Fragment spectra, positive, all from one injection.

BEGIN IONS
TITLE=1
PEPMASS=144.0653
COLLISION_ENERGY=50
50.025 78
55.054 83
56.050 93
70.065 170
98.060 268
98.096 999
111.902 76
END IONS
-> Ion C6H10NO3+, likely [M+H]+ of C6H9NO3; structure open. Some main peaks are unassigned, so the spectrum may be mixed. The spectrum may be mixed. Retention time: 615 s.

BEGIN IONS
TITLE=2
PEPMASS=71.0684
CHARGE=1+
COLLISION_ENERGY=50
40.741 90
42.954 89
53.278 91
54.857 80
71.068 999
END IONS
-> Composition C4H8N+; not identified further. What was isolated is the M+1 isotope of that ion. Retention time: 624 s.

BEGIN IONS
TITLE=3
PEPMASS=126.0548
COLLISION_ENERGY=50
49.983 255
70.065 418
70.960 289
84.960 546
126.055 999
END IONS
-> Best ion formula, uncertain: C6H8NO2+. The spectrum may be mixed. Retention time: 624 s.

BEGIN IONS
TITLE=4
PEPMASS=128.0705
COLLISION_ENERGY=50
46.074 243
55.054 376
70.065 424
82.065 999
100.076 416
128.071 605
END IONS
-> Ion C6H10NO2+, likely [M+H]+ of C6H9NO2; structure open. Retention time: 625 s.
Assigned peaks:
128.071 C6H10NO2+ (precursor)
100.076 C5H10NO+
82.065 C5H8N+
70.065 C4H8N+
55.054 C4H7+

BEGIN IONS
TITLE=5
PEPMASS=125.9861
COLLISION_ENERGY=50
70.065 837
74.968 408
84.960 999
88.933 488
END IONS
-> Likely inorganic or metal-containing ion. Retention time: 627 s.

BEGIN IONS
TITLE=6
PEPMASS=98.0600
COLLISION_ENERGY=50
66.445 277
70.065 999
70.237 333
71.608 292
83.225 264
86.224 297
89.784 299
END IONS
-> Composition C5H8NO+; not identified further. Another ion of the same compound would help confirm this. Retention time: 630 s.

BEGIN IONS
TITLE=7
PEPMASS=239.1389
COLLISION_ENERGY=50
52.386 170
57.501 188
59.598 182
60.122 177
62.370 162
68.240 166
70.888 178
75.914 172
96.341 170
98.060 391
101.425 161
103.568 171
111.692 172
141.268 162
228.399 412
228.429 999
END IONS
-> Best ion formula, uncertain: C12H19N2O3+. A better scan would help confirm this. Some main peaks are unassigned, so the spectrum may be mixed. Retention time: 633 s.

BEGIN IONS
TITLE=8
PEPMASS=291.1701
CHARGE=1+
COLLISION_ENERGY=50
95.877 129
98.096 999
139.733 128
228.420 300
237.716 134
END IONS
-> Tentatively ethyl piperidinoacetylaminobenzoate, CCOC(=O)c1ccc(NC(=O)CN2CCCCC2)cc1 (C16H22N2O3, [M+H]+). A better scan would help confirm this. Retention time: 635 s.
Assigned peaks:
98.096 C6H12N+
Structure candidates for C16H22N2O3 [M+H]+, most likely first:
ethyl piperidinoacetylaminobenzoate, CCOC(=O)c1ccc(NC(=O)CN2CCCCC2)cc1, p=0.58
CN1CCCCC1C(=O)NC(Cc1ccccc1)C(=O)O, p=0.05
none of these, p=0.37

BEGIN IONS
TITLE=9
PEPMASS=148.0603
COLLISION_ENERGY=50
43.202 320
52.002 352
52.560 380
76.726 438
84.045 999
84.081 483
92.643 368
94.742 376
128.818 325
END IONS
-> Ion C5H10NO4+, likely [M+H]+ of C5H9NO4; structure open. Some main peaks are unassigned, so the spectrum may be mixed. The spectrum may be mixed. Retention time: 636 s.

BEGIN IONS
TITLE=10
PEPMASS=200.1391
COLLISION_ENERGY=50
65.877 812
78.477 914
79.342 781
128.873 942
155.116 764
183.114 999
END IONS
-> Best ion formula, uncertain: C9H18N3O2+. Some main peaks are unassigned, so the spectrum may be mixed. Retention time: 638 s.

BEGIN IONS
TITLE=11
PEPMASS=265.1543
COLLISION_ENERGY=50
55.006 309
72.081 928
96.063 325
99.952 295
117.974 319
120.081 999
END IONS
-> Best ion formula, uncertain: C14H21N2O3+. Retention time: 638 s.
Assigned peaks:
120.081 C8H10N+
72.081 C4H10N+
Structure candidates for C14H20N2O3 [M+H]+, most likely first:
Valylphenylalanine, CC(C)C(N)C(=O)NC(Cc1ccccc1)C(=O)O, p=0.16
none of these, p=0.84

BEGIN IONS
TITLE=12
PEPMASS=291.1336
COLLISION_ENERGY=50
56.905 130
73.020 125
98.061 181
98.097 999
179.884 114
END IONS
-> Ion C15H19N2O4+, likely [M+H]+ of C15H18N2O4; structure open. A better scan would help confirm this. The spectrum may be mixed. Retention time: 638 s.
Assigned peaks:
98.097 C6H12N+
98.061 C5H8NO+

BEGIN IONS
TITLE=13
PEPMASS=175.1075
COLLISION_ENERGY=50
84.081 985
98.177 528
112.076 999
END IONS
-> Composition C7H15N2O3+; not identified further. Retention time: 639 s.
Assigned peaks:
112.076 C6H10NO+
84.081 C5H10N+
Structure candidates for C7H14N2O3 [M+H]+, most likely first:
N-epsilon-Formyl-L-lysine, NC(CCCCNC=O)C(=O)O, p=0.12
none of these, p=0.88

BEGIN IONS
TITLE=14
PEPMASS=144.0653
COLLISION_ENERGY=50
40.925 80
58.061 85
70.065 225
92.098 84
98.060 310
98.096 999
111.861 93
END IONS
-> Composition C6H10NO3+; not identified further. A better scan would help confirm this. Some main peaks are unassigned, so the spectrum may be mixed. The spectrum may be mixed. Retention time: 643 s.

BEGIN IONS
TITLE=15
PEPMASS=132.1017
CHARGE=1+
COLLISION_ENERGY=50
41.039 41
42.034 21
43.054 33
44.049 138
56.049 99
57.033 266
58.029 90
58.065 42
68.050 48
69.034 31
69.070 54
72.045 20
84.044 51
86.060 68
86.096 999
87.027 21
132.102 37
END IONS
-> [M+H]+ of C6H13NO2; probably Leucine, CC(C)CC(N)C(=O)O or a near isomer. Likely class: Carboxylic acids and derivatives. Retention time: 645 s.
Assigned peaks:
132.102 C6H14NO2+ (precursor)
86.096 C5H12N+
86.060 C4H8NO+
84.044 C4H6NO+
69.070 C5H9+
68.050 C4H6N+
58.065 C3H8N+
58.029 C2H4NO+
57.033 C3H5O+
56.049 C3H6N+
44.049 C2H6N+
41.039 C3H5+
Structure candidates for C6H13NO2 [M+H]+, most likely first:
Leucine, CC(C)CC(N)C(=O)O, p=0.83
none of these, p=0.17

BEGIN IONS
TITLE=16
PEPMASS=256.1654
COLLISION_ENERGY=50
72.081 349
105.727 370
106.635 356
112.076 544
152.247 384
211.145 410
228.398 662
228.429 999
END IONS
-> Best ion formula, uncertain: C12H22N3O3+. Some main peaks are unassigned, so the spectrum may be mixed. Retention time: 646 s.

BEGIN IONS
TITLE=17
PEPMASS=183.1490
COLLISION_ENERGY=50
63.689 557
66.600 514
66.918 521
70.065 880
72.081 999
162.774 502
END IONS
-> Ion C10H19N2O+, likely [M+H]+ of C10H18N2O; structure open. Some main peaks are unassigned, so the spectrum may be mixed. The spectrum may be mixed. Retention time: 646 s.

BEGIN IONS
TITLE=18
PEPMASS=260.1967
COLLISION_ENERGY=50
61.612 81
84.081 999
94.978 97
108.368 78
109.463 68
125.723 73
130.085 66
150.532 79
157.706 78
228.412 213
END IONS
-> Best ion formula, uncertain: C12H26N3O3+. Retention time: 649 s.
Assigned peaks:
130.085 C6H12NO2+
84.081 C5H10N+

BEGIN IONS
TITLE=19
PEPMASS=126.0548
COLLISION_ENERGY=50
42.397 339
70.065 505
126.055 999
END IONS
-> Best ion formula, uncertain: C6H8NO2+. A better scan would help confirm this. The spectrum may be mixed. Retention time: 650 s.
Assigned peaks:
126.055 C6H8NO2+ (precursor)
70.065 C4H8N+

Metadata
Sample origin: Escherichia coli
Instrument: Thermo Orbitrap Exploris 240
Strain: clinical isolate
Time: 4 h
Material: culture supernatant
Dose: 4x MIC
Project: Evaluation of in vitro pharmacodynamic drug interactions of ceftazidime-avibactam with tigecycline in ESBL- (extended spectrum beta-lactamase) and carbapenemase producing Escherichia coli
